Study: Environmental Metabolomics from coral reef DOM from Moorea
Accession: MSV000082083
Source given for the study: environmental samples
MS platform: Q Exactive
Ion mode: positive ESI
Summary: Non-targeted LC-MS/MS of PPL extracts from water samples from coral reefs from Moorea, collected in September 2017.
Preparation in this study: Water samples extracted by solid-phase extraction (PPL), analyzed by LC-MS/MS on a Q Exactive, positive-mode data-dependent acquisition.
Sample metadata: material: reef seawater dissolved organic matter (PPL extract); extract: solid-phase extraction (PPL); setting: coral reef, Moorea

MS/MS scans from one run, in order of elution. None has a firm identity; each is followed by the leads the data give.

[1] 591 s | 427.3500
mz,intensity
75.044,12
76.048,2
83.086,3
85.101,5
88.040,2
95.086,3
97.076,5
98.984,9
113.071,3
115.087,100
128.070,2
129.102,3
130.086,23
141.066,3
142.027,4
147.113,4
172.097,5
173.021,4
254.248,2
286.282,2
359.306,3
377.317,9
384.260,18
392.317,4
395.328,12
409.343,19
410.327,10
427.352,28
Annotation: Small ions: 172.097 C8H14NO3+, 130.086 C6H12NO2+, 115.087 C5H11N2O+, 85.101 C6H13+, 75.044 C3H7O2+.

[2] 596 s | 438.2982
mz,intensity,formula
75.044,20,C3H7O2+
81.070,24,C6H9+
83.086,45,C6H11+
85.101,12,C6H13+
93.070,10,C7H9+
95.086,28,C7H11+
97.101,56,C7H13+
98.984,80,H4O4P+
105.070,7,C8H9+
107.085,12,C8H11+
109.101,23,C8H13+
111.117,31,C8H15+
115.076,7,C6H11O2+
119.085,8,C9H11+
121.101,12,C9H13+
123.117,8,C9H15+
124.016,12,C2H7NO3P+
125.133,10,C9H17+
133.101,9,C10H13+
135.117,10,C10H15+
142.026,15,C2H9NO4P+
155.011,34,C3H8O5P+
173.021,100,C3H10O6P+
297.184,8,
371.187,6,
389.195,9,
395.256,49,C19H40O6P+ (loss of C2H5N)
420.287,7,C21H43NO5P+ (loss of H2O)
Annotation: Tentatively the lipid LPE O-16:1 (C21H44NO6P, [M+H]+). Confidence 0.60.

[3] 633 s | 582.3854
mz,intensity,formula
81.034,18,C5H5O+
81.070,29,C6H9+
83.086,19,C6H11+
85.029,25,C4H5O2+
95.086,42,C7H11+
97.028,14,C5H5O2+
97.101,11,C7H13+
99.044,7,C5H7O2+
109.028,79,C6H5O2+
109.101,33,C8H13+
111.117,5,C8H15+
123.117,13,C9H15+
125.133,4,
127.039,100,C6H7O3+
137.133,6,C10H17+
145.050,4,
151.148,4,C11H19+
165.164,3,
169.050,9,C8H9O4+
187.060,18,C8H11O5+
201.076,3,
221.227,13,C16H29+
225.221,3,
239.237,12,C16H31O+
383.280,10,
425.290,36,
443.301,21,
447.347,5,
Annotation: Tentatively CCCCCCCCCCCCCCCC(=O)OC1C(O)C(COC(C)=O)OC(OCC(O)C(O)CO)C1O or a related isomer (C28H52O11, [M+NH4]+). Confidence 0.52.

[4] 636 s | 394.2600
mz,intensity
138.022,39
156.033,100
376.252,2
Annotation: No confident match or formula.

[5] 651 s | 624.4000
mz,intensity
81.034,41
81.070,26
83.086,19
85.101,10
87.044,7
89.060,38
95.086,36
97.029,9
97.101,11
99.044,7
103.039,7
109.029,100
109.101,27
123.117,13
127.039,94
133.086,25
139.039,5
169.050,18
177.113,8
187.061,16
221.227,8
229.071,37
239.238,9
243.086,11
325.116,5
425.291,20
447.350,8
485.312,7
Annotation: Small ions: 133.086 C6H13O3+, 127.039 C6H7O3+, 123.117 C9H15+, 109.101 C8H13+, 109.029 C6H5O2+, 103.039 C4H7O3+, 99.044 C5H7O2+, 97.101 C7H13+, 97.029 C5H5O2+, 95.086 C7H11+, 89.060 C4H9O2+, 87.044 C4H7O2+, 85.101 C6H13+, 83.086 C6H11+, 81.070 C6H9+, 81.034 C5H5O+. Commonly read as 133.086 (polyethylene glycol unit), 89.060 (polyethylene glycol unit), though other structures fit.

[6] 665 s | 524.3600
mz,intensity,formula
81.034,41,C5H5O+
81.070,27,C6H9+
83.086,20,C6H11+
85.101,14,C6H13+
87.044,19,C4H7O2+
93.070,12,C7H9+
95.086,33,C7H11+
97.101,15,C7H13+
105.070,7,C8H9+
107.086,19,C8H11+
109.101,100,C8H13+
111.117,6,C8H15+
121.101,14,C9H13+
123.117,75,C9H15+
125.096,58,C8H13O+
127.112,24,C8H15O+
135.117,7,C10H15+
137.133,23,C10H17+
145.102,15,C11H13+
147.117,7,C11H15+
153.092,17,C9H13O2+
159.118,7,C12H15+
177.127,7,C12H17O+
179.180,89,C13H23+
191.144,14,C13H19O+
197.191,23,C13H25O+
279.124,7,C15H19O5+
475.307,14,C28H43O6+ (loss of CH7NO)
Annotation: Tentative composition C29H50NO7+. Another ion of the same compound would help confirm this. Confidence 0.57.

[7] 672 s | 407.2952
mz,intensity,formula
81.070,9,C6H9+
83.086,8,C6H11+
93.070,7,C7H9+
95.086,23,C7H11+
105.070,5,C8H9+
107.086,5,C8H11+
109.101,9,C8H13+
119.086,7,C9H11+
121.101,6,C9H13+
123.081,5,C8H11O+
123.117,5,C9H15+
133.101,17,C10H13+
145.102,5,C11H13+
173.096,9,C12H13O+
199.111,7,C14H15O+
217.160,4,C15H21O+
225.129,4,C16H17O+
227.144,4,
237.127,5,C17H17O+
251.145,4,
263.142,4,
265.159,14,C19H21O+
266.805,4,
281.156,4,
373.020,4,
375.271,6,
389.287,32,
407.296,100,C28H39O2+ precursor
Annotation: Ion formula C28H39O2+; adduct and structure open. Confidence 0.97.

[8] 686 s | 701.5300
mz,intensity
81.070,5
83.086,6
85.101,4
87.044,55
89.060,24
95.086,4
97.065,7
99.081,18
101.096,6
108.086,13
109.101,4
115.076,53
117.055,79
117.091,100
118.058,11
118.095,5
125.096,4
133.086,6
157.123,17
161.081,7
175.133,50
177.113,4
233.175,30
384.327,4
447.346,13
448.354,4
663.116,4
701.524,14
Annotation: Small ions: 157.123 C9H17O2+, 133.086 C6H13O3+, 117.091 C6H13O2+, 117.055 C5H9O3+, 115.076 C6H11O2+, 101.096 C6H13O+, 99.081 C6H11O+, 97.065 C6H9O+, 89.060 C4H9O2+, 87.044 C4H7O2+, 83.086 C6H11+, 81.070 C6H9+. Commonly read as 89.060 (polyethylene glycol unit), though other structures fit.

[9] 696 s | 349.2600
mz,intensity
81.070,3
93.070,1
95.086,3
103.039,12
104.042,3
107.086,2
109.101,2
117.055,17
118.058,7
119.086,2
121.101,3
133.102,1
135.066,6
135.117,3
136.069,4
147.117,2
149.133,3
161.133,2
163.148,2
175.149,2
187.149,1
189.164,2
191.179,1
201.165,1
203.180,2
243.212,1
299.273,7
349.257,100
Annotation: Small ions: 163.148 C12H19+, 161.133 C12H17+, 149.133 C11H17+, 147.117 C11H15+, 135.117 C10H15+, 135.066 C5H11O4+, 133.102 C10H13+, 121.101 C9H13+, 119.086 C9H11+, 117.055 C5H9O3+, 109.101 C8H13+, 107.086 C8H11+, 103.039 C4H7O3+, 95.086 C7H11+, 93.070 C7H9+, 81.070 C6H9+.

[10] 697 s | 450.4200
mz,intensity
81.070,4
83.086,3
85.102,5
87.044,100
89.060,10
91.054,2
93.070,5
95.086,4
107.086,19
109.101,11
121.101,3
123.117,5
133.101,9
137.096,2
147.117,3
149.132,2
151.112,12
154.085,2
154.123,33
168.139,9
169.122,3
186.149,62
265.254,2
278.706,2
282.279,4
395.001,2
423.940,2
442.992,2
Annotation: Small ions: 154.123 C9H16NO+, 151.112 C10H15O+, 133.101 C10H13+, 123.117 C9H15+, 109.101 C8H13+, 107.086 C8H11+, 93.070 C7H9+, 89.060 C4H9O2+, 87.044 C4H7O2+.

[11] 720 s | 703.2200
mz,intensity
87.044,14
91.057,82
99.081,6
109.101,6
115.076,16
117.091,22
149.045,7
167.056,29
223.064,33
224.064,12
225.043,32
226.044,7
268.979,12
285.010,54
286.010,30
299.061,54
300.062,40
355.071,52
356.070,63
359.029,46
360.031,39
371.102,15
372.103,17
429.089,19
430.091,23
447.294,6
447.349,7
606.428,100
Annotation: Likely siloxane background ion. Confidence 0.95.

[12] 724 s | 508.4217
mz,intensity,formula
83.086,4,C6H11+
85.101,11,C6H13+
89.060,14,
95.086,2,
97.102,3,
103.075,6,C5H11O2+
109.102,2,
117.055,100,C5H9O3+
133.086,5,
135.117,2,
161.081,8,C7H13O4+
216.982,5,
227.175,3,
267.145,8,C11H23O7+
372.168,7,
Annotation: Tentatively CCCCCCCCCCCCCCCCOCCOCCOCCOCCOCC(=O)OC or a related isomer (C27H54O7, [M+NH4]+). Likely class: Carboxylic acids and derivatives. Confidence 0.57.
Candidates for C27H54O7 [M+NH4]+, with the chance of each: CCCCCCCCCCCCCCCCOCCOCCOCCOCCOCC(=O)OC: 57%; none of these: 43%

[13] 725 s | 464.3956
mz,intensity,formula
85.101,7,C6H13+
87.044,5,C4H7O2+
89.060,11,
103.075,3,
117.055,100,C5H9O3+
161.081,3,
163.097,6,C7H15O4+
223.118,16,C9H19O6+
Annotation: Tentatively methyl 2-[2-[2-(2-hexadecoxyethoxy)ethoxy]ethoxy]acetate, CCCCCCCCCCCCCCCCOCCOCCOCCOCC(=O)OC or a related isomer (C25H50O6, [M+NH4]+). Confidence 0.57.
Candidates for C25H50O6 [M+NH4]+, with the chance of each: methyl 2-[2-[2-(2-hexadecoxyethoxy)ethoxy]ethoxy]acetate, CCCCCCCCCCCCCCCCOCCOCCOCCOCC(=O)OC: 57%; none of these: 43%

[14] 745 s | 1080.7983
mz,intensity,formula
85.101,8,C6H13+
87.044,13,C4H7O2+
89.060,100,C4H9O2+
97.101,7,C7H13+
98.963,5,
115.112,7,C7H15O+
117.091,7,C6H13O2+
133.086,63,C6H13O3+
173.154,10,C10H21O2+
337.978,6,
429.203,5,
477.024,6,
519.507,6,
620.214,6,
Annotation: Likely formula C54H110O19 ([M+NH4]+, ion C54H114NO19+). Confidence 0.85.
Candidates for C54H110O19 [M+NH4]+, with the chance of each: CCCCCCCCCCCCCCCCCCOCCOCCOCCOCCOCCOCCOCCOCCOCCOCCOCCOCCOCCOCCOCCOCCOCCOCCO: 48%; none of these: 52%

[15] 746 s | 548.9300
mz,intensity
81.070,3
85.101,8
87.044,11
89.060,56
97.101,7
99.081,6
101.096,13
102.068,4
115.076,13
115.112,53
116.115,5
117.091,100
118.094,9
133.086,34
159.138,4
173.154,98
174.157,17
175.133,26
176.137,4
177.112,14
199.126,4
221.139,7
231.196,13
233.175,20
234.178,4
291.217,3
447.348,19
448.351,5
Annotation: Small ions: 173.154 C10H21O2+, 133.086 C6H13O3+, 117.091 C6H13O2+, 115.112 C7H15O+, 115.076 C6H11O2+, 101.096 C6H13O+, 99.081 C6H11O+, 97.101 C7H13+, 89.060 C4H9O2+, 87.044 C4H7O2+, 85.101 C6H13+. Commonly read as 133.086 (polyethylene glycol unit), 89.060 (polyethylene glycol unit), though other structures fit.

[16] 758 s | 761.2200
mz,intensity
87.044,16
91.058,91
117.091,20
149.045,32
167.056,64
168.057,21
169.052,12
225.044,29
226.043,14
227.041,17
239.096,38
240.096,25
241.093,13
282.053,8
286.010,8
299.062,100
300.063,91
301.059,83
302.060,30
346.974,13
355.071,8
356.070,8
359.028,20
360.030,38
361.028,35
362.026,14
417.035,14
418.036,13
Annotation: Small ions: 117.091 C6H13O2+, 87.044 C4H7O2+.

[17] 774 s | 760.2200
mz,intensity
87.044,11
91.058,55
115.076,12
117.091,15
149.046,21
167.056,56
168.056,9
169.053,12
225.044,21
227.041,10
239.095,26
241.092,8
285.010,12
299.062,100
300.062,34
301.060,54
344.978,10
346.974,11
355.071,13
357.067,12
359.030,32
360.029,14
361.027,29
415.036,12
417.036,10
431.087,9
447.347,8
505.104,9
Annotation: Likely siloxane background ion. Confidence 0.95.

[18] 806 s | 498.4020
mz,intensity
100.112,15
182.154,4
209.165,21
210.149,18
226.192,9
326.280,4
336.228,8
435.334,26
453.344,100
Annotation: Neutral losses: C2H7N to 453.344. Small ions: 100.112 C6H14N+.

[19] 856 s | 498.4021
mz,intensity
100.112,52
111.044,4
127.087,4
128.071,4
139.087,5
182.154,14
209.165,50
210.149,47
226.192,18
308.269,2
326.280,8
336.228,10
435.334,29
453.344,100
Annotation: Tentative formulas, best first: C26H52N5O4+ (score 0.36, explains 92%). Neutral losses: C2H7N to 453.344. Small ions: 139.087 C7H11N2O+, 100.112 C6H14N+.
